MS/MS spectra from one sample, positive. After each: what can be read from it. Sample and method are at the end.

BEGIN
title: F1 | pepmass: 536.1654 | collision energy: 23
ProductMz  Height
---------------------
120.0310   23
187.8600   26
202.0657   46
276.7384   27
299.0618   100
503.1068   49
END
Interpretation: Reads as siloxane background ion. A better scan would help confirm this. Observed at 2.6 min.

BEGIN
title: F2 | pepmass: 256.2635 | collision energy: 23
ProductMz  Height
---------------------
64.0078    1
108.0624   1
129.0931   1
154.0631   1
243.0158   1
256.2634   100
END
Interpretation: Tentative composition C16H34NO+. Observed at 2.6 min.

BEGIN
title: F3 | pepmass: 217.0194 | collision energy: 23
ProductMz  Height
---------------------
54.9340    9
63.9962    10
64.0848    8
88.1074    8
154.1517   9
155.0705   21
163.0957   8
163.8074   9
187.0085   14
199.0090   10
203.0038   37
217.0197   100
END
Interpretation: Neutral losses: H2O to 199.0090, CH2O to 187.0085. Observed at 2.6 min.

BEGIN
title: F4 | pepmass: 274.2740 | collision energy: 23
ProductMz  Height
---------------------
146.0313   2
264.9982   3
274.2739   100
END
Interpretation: Tentative composition C16H36NO2+. A better scan would help confirm this. The spectrum may be mixed. Observed at 2.6 min.

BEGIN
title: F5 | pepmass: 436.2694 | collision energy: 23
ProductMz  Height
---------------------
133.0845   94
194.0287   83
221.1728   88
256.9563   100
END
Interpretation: Tentative composition C24H38NO6+. This ion alone may not settle the call. Observed at 2.6 min.

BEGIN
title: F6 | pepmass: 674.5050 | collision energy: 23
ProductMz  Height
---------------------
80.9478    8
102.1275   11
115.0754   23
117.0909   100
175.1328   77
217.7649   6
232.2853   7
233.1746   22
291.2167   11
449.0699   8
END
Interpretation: Tentatively PPG (11), CC(O)COC(C)COC(C)COC(C)COC(C)COC(C)COC(C)COC(C)COC(C)COC(C)COC(C)CO (C33H68O12, [M+NH4]+). Class: Organooxygen compounds. Observed at 2.6 min.
Peak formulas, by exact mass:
- 115.0754 C6H11O2+
- 117.0909 C6H13O2+
- 175.1328 C9H19O3+
- 233.1746 C12H25O4+
- 291.2167 C15H31O5+
Possible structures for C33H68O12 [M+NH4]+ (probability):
- PPG (11), CC(O)COC(C)COC(C)COC(C)COC(C)COC(C)COC(C)COC(C)COC(C)COC(C)COC(C)CO (69%)
- not listed (31%)

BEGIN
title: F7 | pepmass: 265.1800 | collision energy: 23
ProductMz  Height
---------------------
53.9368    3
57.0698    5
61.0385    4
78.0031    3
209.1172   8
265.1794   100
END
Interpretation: Tentative composition C16H25O3+. The spectrum may be mixed. Observed at 2.6 min.
Peak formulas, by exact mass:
- 57.0698 C4H9+
- 209.1172 C12H17O3+ loss of C4H8
- 265.1794 C16H25O3+ (precursor)
Possible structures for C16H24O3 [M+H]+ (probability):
- Methyl 3,5-di-tert-butyl-4-hydroxybenzoate, COC(=O)c1cc(C(C)(C)C)c(O)c(C(C)(C)C)c1 (28%)
- (2,5-ditert-butyl-4-hydroxyphenyl) acetate, CC(=O)Oc1cc(C(C)(C)C)c(O)cc1C(C)(C)C (4%)
- (2,4-ditert-butylphenyl) methyl carbonate, COC(=O)Oc1ccc(C(C)(C)C)cc1C(C)(C)C (3%)
- not listed (65%)

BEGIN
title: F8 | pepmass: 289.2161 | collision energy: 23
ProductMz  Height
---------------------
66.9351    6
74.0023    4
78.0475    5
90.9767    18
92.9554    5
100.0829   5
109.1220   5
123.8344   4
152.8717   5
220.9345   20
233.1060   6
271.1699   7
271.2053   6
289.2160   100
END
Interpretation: Ion formula C19H29O2+; adduct and structure open. A better scan would help confirm this. The spectrum may be mixed. Observed at 2.6 min.

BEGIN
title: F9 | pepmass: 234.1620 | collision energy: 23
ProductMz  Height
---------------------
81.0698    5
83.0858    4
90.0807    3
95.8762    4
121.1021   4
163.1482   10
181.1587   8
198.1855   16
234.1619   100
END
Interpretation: Tentative composition C12H25ClNO+. A better scan would help confirm this. Observed at 2.6 min.

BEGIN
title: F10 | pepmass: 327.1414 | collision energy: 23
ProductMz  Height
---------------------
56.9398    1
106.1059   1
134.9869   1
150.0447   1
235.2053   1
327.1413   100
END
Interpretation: Tentative composition C14H24NaO7+. A better scan would help confirm this. Observed at 2.6 min.

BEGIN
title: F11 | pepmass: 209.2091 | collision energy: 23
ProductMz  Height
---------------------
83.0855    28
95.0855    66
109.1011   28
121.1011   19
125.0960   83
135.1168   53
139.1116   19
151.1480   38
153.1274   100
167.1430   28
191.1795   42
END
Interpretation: Tentative composition C14H26N+. The selected precursor is its M+1 isotope peak. Observed at 2.6 min.

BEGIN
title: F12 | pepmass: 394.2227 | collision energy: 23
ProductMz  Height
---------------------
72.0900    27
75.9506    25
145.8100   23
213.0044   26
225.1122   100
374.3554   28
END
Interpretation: Tentative formulas, best first: C19H34ClN3NaO2+ (28% of fragment height). Top candidate: [M+Na]+ of C19H34ClN3O2. Observed at 2.7 min.

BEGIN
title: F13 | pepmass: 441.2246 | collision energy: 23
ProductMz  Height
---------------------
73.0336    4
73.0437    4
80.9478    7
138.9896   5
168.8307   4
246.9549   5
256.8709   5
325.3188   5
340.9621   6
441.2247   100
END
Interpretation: Tentative composition C24H34NaO6+. A better scan would help confirm this. Observed at 2.7 min.

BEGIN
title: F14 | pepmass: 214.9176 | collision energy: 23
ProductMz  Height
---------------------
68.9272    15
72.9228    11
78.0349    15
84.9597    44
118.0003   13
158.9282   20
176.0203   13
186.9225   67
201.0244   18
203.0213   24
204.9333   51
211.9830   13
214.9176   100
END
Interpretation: Reads as inorganic or metal-containing ion. Observed at 2.7 min.

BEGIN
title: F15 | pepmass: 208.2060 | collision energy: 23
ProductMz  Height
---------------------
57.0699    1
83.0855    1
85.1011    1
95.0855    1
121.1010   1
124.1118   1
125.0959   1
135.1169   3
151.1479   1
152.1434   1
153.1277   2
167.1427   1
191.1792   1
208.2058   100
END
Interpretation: Ion C14H26N+, likely [M+H]+ of C14H25N; structure open. Observed at 2.7 min.
Peak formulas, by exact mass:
- 57.0699 C4H9+
- 83.0855 C6H11+
- 85.1011 C6H13+
- 95.0855 C7H11+
- 121.1010 C9H13+ loss of C5H13N
- 124.1118 C8H14N+ loss of C6H12
- 135.1169 C10H15+ loss of C4H11N
- 151.1479 C11H19+ loss of C3H7N
- 152.1434 C10H18N+ loss of C4H8
- 191.1792 C14H23+ loss of NH3
- 208.2058 C14H26N+ (precursor)
Possible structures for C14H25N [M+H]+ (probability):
- tetradec-7-enenitrile, CCCCCCC=CCCCCCC#N (10%)
- not listed (90%)

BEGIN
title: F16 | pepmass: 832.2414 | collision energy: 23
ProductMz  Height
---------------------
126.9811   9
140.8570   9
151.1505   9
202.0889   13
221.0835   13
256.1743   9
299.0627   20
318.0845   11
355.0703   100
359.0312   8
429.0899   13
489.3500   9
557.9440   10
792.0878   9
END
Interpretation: Reads as siloxane background ion. A better scan would help confirm this. Observed at 2.7 min.

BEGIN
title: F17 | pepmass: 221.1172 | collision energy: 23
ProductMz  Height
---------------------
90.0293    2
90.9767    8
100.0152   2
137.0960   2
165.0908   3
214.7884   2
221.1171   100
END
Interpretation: Tentative composition C13H17O3+. A better scan would help confirm this. Observed at 2.7 min.

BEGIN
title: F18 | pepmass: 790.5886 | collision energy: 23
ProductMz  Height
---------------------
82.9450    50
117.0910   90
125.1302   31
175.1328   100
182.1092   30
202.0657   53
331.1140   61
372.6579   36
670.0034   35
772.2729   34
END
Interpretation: Ion formula C39H84NO14+; adduct and structure open. Class: Organooxygen compounds. A better scan would help confirm this. Observed at 2.7 min.
Peak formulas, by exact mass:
- 117.0910 C6H13O2+
- 175.1328 C9H19O3+
- 182.1092 C14H14+•
- 202.0657 C15H8N+

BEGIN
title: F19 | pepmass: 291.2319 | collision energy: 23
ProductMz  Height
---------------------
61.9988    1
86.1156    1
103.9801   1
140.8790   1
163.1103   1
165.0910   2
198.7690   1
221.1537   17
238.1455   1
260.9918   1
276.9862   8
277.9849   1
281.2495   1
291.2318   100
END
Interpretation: Tentative composition C19H31O2+. A better scan would help confirm this. Observed at 2.7 min.
Peak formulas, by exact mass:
- 165.0910 C10H13O2+
- 221.1537 C14H21O2+ loss of C5H10
- 291.2318 C19H31O2+ (precursor)

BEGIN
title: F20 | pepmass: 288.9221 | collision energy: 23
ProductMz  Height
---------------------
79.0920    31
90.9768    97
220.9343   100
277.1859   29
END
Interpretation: Reads as inorganic or metal-containing ion. Observed at 2.7 min.

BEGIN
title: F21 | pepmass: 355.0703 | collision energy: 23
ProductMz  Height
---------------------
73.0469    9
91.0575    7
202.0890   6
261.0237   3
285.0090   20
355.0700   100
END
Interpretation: Reads as siloxane background ion. A better scan would help confirm this. Observed at 2.7 min.

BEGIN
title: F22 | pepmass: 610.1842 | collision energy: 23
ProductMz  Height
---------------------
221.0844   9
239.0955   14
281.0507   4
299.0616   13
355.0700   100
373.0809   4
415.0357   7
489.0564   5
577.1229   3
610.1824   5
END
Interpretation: Reads as siloxane background ion. Observed at 2.7 min.

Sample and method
Species: Homo sapiens
Instrument: Thermo Orbitrap Exploris 240
Treatment: HCMV infection (TB40/E-GFP)
Material: cultured fibroblast cells
Strain: HFF-hTERT fibroblasts
Time: 72 hours post infection
Sample metadata: chromatography: Reversed phase; Phenomenex Kinetex C18 (100 x 2.1mm,2.6um)
Dataset: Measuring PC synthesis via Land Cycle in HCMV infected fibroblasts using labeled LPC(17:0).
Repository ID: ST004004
